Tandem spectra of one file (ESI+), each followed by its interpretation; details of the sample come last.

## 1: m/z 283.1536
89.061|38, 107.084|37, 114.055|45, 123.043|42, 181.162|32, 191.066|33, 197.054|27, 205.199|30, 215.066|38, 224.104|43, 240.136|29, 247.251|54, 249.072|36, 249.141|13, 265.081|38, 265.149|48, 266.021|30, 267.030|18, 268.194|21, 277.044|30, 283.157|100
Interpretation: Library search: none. No confident formula. Low-mass fragments fit 89.061 C4H9O2+. Often a marker: 89.061 (polyethylene glycol unit); isomers are possible. Retention 126 s.

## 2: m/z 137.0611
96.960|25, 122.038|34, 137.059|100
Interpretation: Best ion formula, uncertain: C8H9O2+. A better scan would help confirm this. Retention 134 s.

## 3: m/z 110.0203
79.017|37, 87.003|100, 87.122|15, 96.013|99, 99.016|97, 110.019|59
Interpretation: Likely magnesium adduct ion: MgC2H7O2Na+. A better scan would help confirm this. (p = 0.78). Retention 134 s.

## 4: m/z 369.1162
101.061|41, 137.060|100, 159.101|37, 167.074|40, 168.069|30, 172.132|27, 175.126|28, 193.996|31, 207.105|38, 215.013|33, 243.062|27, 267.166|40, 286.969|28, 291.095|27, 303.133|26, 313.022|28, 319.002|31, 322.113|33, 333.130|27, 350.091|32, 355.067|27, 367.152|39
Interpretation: Best ion formula, uncertain: C15H22NaO9+. This ion alone may not settle the call. Some main peaks are unassigned, so the spectrum may be mixed. Retention 138 s.

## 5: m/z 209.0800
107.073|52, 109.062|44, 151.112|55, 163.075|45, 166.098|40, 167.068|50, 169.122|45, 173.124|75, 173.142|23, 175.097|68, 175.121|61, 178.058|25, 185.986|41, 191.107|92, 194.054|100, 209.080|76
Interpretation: Best ion formula, uncertain: C11H13O4+. Possibly formed in the source. Some main peaks are unassigned, so the spectrum may be mixed. Retention 141 s.

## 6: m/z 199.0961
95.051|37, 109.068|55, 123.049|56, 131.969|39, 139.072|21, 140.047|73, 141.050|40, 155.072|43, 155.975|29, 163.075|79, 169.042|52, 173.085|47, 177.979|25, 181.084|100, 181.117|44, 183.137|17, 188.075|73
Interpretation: Best ion formula, uncertain: C10H15O4+. Some main peaks are unassigned, so the spectrum may be mixed. Retention 142 s.

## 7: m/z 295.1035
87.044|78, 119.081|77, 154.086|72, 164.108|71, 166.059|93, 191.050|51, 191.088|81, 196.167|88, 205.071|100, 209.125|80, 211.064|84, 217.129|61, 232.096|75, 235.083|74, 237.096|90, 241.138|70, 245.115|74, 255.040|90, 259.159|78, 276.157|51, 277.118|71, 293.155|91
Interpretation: Best ion formula, uncertain: C11H19O9+. Possibly formed in the source. Some main peaks are unassigned, so the spectrum may be mixed. Retention 159 s.

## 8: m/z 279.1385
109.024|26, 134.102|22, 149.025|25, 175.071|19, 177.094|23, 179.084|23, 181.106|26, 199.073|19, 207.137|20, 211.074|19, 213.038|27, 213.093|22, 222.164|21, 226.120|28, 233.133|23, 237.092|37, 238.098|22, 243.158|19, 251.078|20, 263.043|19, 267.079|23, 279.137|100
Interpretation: Best ion formula, uncertain: C19H19O2+. Some main peaks are unassigned, so the spectrum may be mixed. Retention 168 s.

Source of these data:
MS platform: maXis
Method: C18 positive ESI, maXis Q-TOF
Run type: blank
Project: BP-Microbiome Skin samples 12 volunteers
